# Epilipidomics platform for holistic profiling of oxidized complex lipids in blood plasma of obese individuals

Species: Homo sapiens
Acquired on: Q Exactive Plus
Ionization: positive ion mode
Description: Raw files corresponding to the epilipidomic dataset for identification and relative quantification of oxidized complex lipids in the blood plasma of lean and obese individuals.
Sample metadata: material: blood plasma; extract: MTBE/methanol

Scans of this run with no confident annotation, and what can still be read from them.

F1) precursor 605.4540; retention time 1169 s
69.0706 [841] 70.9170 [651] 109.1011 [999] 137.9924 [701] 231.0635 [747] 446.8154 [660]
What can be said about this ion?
Tentatively the lipid PA O-30:1 (C33H65O7P, [M+H]+). (p = 0.57).
Annotated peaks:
69.0706 = C5H9+
109.1011 = C8H13+
231.0635 = C6H16O7P+

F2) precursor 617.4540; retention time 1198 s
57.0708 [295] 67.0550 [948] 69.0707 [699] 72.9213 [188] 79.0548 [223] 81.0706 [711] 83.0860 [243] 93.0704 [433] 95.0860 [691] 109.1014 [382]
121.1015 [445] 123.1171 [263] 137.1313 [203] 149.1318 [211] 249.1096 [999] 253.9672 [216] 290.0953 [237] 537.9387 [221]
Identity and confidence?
Small ions: 123.1171 C9H15+, 121.1015 C9H13+, 109.1014 C8H13+, 95.0860 C7H11+, 93.0704 C7H9+, 83.0860 C6H11+, 81.0706 C6H9+, 79.0548 C6H7+.

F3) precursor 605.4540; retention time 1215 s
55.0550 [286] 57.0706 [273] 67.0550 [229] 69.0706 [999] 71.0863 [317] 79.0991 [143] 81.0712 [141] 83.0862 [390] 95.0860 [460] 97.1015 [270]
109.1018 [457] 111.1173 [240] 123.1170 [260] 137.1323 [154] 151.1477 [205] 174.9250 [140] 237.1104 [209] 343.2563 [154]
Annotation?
Small ions: 123.1170 C9H15+, 111.1173 C8H15+, 109.1018 C8H13+, 97.1015 C7H13+, 95.0860 C7H11+, 83.0862 C6H11+, 69.0706 C5H9+, 67.0550 C5H7+.

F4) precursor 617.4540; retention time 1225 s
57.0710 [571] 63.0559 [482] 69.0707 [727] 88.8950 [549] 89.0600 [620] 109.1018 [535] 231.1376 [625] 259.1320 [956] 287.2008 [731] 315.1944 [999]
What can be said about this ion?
Tentatively the lipid PA 31:0 (C34H67O8P, [M+H-H2O]+). (p = 0.63).
Annotated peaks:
57.0710 = C4H9+
69.0707 = C5H9+
109.1018 = C8H13+
259.1320 = C9H24O6P+
287.2008 = C19H27O2+
315.1944 = C13H32O6P+

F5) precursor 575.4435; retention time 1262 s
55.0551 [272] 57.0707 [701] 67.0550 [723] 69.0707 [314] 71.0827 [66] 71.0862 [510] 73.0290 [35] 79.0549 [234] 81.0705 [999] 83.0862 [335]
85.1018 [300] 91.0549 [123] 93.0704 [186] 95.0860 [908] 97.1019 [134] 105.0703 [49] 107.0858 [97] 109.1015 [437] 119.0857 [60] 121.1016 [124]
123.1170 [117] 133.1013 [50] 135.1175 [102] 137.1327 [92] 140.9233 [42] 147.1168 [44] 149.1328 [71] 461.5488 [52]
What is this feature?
Small ions: 149.1328 C11H17+, 137.1327 C10H17+, 135.1175 C10H15+, 123.1170 C9H15+, 121.1016 C9H13+, 119.0857 C9H11+, 109.1015 C8H13+, 107.0858 C8H11+, 97.1019 C7H13+, 95.0860 C7H11+, 93.0704 C7H9+, 91.0549 C7H7+, 85.1018 C6H13+, 83.0862 C6H11+, 81.0705 C6H9+, 79.0549 C6H7+, 71.0862 C5H11+.

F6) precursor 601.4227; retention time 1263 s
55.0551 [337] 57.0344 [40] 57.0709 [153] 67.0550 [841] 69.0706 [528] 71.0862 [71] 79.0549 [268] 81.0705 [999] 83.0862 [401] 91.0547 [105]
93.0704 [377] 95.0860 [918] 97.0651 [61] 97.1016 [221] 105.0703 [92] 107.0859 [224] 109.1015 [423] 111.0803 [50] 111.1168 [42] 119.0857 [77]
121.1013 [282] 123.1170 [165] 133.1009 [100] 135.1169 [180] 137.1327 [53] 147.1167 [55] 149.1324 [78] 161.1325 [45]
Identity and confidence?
Small ions: 137.1327 C10H17+, 123.1170 C9H15+, 121.1013 C9H13+, 119.0857 C9H11+, 109.1015 C8H13+, 107.0859 C8H11+, 105.0703 C8H9+, 97.1016 C7H13+, 97.0651 C6H9O+, 95.0860 C7H11+, 93.0704 C7H9+, 91.0547 C7H7+, 83.0862 C6H11+, 81.0705 C6H9+, 79.0549 C6H7+, 71.0862 C5H11+.

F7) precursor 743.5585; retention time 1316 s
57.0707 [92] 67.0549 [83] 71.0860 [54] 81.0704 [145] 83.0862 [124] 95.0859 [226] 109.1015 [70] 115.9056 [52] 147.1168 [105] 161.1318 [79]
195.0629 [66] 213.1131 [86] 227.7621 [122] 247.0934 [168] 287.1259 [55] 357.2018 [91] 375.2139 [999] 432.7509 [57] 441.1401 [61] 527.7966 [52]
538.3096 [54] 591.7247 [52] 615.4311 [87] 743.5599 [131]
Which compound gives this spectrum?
Small ions: 109.1015 C8H13+, 95.0859 C7H11+, 83.0862 C6H11+, 81.0704 C6H9+, 71.0860 C5H11+, 67.0549 C5H7+.

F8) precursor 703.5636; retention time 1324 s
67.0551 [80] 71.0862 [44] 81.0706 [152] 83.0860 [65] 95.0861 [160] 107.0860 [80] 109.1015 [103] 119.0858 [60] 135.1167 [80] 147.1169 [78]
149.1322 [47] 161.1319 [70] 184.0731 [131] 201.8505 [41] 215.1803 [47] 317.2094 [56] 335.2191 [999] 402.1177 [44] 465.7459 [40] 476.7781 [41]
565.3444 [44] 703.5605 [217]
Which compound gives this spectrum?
Ion formula probably C45H76NaO4+.

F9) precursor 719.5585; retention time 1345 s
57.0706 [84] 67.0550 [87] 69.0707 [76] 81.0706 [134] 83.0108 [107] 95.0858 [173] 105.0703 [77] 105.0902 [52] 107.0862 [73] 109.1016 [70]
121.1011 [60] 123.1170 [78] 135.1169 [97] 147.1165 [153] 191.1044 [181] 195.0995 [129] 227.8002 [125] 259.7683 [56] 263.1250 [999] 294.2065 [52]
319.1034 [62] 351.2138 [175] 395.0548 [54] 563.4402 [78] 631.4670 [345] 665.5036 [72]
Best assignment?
Ion formula probably C45H76NaO5+.

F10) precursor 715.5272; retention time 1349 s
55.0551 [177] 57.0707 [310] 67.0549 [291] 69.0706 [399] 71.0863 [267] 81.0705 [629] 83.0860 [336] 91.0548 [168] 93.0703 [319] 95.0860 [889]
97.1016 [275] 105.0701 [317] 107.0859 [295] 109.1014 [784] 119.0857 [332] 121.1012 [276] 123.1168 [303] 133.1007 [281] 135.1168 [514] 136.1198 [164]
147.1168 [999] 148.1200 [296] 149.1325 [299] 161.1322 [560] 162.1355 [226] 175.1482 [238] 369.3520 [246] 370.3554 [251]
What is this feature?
Small ions: 121.1012 C9H13+, 119.0857 C9H11+, 109.1014 C8H13+, 107.0859 C8H11+, 105.0701 C8H9+, 97.1016 C7H13+, 95.0860 C7H11+, 93.0703 C7H9+, 91.0548 C7H7+, 83.0860 C6H11+, 81.0705 C6H9+, 69.0706 C5H9+, 67.0549 C5H7+. Commonly read as 91.0548 (benzyl or tropylium), though other structures fit.

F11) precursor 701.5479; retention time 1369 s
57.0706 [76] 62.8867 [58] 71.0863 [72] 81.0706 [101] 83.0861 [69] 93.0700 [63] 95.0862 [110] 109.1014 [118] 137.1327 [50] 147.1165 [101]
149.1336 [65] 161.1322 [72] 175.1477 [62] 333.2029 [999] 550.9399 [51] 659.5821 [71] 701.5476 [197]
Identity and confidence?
Small ions: 137.1327 C10H17+, 109.1014 C8H13+, 95.0862 C7H11+, 93.0700 C7H9+, 83.0861 C6H11+, 81.0706 C6H9+, 57.0706 C4H9+.

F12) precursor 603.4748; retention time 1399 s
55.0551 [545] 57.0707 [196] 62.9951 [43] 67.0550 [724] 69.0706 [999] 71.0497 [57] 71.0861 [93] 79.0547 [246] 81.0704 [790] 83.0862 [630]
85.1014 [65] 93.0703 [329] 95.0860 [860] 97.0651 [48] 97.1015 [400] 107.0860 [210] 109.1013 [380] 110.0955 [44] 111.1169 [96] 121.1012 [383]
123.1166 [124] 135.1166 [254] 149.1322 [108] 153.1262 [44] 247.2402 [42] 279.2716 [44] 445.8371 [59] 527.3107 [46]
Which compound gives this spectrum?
Small ions: 111.1169 C8H15+, 109.1013 C8H13+, 107.0860 C8H11+, 97.1015 C7H13+, 95.0860 C7H11+, 93.0703 C7H9+, 85.1014 C6H13+, 83.0862 C6H11+, 81.0704 C6H9+, 79.0547 C6H7+, 71.0861 C5H11+, 71.0497 C4H7O+, 69.0706 C5H9+. Ranked ion formulas (unconfirmed): C34H68O6P+, score 0.46.

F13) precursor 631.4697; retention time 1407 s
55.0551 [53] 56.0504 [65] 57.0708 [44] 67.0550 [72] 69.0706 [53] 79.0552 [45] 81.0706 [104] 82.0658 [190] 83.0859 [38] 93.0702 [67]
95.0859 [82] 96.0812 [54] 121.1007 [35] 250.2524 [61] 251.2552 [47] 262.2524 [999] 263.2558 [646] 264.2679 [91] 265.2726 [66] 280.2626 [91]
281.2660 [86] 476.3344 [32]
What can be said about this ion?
Small ions: 96.0812 C6H10N+, 95.0859 C7H11+, 93.0702 C7H9+, 82.0658 C5H8N+, 81.0706 C6H9+, 69.0706 C5H9+.

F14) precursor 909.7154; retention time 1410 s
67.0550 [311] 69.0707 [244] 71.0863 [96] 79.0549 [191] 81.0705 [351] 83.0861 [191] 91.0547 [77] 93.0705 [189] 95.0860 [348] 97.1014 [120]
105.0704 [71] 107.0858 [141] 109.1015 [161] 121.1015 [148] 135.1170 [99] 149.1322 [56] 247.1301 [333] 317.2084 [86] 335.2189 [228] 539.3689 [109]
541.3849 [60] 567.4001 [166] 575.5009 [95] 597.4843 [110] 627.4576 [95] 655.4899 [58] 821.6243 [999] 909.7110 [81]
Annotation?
Ion formula probably C55H98NaO8+. (p = 0.80).
Annotated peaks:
67.0550 = C5H7+
69.0707 = C5H9+
71.0863 = C5H11+
79.0549 = C6H7+
81.0705 = C6H9+
83.0861 = C6H11+
91.0547 = C7H7+
93.0705 = C7H9+
95.0860 = C7H11+
97.1014 = C7H13+
105.0704 = C8H9+
107.0858 = C8H11+
109.1015 = C8H13+
121.1015 = C9H13+
135.1170 = C10H15+
149.1322 = C11H17+
909.7110 = C55H98NaO8+ (precursor)

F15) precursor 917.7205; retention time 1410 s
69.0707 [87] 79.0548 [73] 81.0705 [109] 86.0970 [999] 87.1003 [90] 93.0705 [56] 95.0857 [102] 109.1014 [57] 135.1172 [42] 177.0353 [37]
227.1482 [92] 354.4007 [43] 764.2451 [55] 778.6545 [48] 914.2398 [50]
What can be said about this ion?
Small ions: 109.1014 C8H13+, 95.0857 C7H11+, 93.0705 C7H9+, 86.0970 C5H12N+, 81.0705 C6H9+, 79.0548 C6H7+. Commonly read as 86.0970 (leucine or isoleucine immonium), though other structures fit.

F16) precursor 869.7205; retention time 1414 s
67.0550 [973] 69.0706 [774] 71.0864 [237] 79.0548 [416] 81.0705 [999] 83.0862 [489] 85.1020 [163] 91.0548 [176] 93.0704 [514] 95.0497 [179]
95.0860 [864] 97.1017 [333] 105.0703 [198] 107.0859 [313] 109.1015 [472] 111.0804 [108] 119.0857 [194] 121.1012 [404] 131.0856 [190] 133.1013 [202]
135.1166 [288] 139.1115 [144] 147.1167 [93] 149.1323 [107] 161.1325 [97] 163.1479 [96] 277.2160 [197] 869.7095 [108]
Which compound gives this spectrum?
Small ions: 133.1013 C10H13+, 121.1012 C9H13+, 119.0857 C9H11+, 109.1015 C8H13+, 107.0859 C8H11+, 105.0703 C8H9+, 97.1017 C7H13+, 95.0860 C7H11+, 95.0497 C6H7O+, 93.0704 C7H9+, 91.0548 C7H7+, 83.0862 C6H11+, 81.0705 C6H9+, 79.0548 C6H7+, 69.0706 C5H9+. Commonly read as 91.0548 (benzyl or tropylium), though other structures fit.

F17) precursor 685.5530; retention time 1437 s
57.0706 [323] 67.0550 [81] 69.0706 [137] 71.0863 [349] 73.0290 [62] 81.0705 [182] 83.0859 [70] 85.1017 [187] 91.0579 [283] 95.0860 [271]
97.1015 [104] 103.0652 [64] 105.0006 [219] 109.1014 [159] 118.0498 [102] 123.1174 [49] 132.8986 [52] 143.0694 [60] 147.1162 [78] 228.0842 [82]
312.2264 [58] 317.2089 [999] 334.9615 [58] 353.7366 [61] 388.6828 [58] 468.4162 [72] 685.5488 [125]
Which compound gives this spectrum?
Ion formula probably C45H74NaO3+. Likely class: Steroids and steroid derivatives. (p = 0.80).
Annotated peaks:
57.0706 = C4H9+
67.0550 = C5H7+
69.0706 = C5H9+
71.0863 = C5H11+
73.0290 = C3H5O2+
81.0705 = C6H9+
83.0859 = C6H11+
85.1017 = C6H13+
95.0860 = C7H11+
97.1015 = C7H13+
109.1014 = C8H13+
123.1174 = C9H15+
143.0694 = C5H12NaO3+
685.5488 = C45H74NaO3+ (precursor)

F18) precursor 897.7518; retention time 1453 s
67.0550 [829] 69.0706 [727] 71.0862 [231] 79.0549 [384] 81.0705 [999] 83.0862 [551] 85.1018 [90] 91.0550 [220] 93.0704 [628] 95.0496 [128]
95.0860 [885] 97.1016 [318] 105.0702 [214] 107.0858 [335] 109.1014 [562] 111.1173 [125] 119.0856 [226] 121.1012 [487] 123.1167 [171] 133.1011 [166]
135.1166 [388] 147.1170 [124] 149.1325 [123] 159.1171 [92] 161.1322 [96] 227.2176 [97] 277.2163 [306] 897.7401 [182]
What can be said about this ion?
Small ions: 159.1171 C12H15+, 147.1170 C11H15+, 121.1012 C9H13+, 119.0856 C9H11+, 111.1173 C8H15+, 109.1014 C8H13+, 107.0858 C8H11+, 105.0702 C8H9+, 97.1016 C7H13+, 95.0860 C7H11+, 95.0496 C6H7O+, 93.0704 C7H9+, 91.0550 C7H7+, 85.1018 C6H13+, 83.0862 C6H11+, 81.0705 C6H9+, 79.0549 C6H7+, 71.0862 C5H11+, 69.0706 C5H9+. Commonly read as 91.0550 (benzyl or tropylium), though other structures fit.

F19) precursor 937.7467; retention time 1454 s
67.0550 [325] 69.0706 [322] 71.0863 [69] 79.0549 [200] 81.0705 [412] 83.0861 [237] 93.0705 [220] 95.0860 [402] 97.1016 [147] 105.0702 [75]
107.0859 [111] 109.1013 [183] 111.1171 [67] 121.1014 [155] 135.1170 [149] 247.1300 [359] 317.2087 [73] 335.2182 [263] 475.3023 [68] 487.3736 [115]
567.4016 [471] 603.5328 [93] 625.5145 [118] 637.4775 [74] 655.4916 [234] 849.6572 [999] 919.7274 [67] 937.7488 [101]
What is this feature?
Ion formula probably C57H102NaO8+. (p = 0.68).
Annotated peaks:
67.0550 = C5H7+
69.0706 = C5H9+
71.0863 = C5H11+
79.0549 = C6H7+
81.0705 = C6H9+
83.0861 = C6H11+
93.0705 = C7H9+
95.0860 = C7H11+
97.1016 = C7H13+
105.0702 = C8H9+
107.0859 = C8H11+
109.1013 = C8H13+
111.1171 = C8H15+
121.1014 = C9H13+
135.1170 = C10H15+
655.4916 = C39H68NaO6+
937.7488 = C57H102NaO8+ (precursor)
